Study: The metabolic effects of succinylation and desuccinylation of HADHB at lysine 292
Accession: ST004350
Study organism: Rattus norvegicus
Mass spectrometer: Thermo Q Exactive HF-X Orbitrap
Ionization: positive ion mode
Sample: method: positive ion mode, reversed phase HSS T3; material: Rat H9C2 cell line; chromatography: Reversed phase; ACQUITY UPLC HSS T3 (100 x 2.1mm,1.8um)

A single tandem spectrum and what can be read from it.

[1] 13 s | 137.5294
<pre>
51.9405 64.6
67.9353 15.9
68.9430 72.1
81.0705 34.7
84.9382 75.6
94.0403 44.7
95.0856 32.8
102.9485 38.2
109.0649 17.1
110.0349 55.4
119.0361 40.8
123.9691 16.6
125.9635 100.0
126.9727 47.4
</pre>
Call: Unassigned.
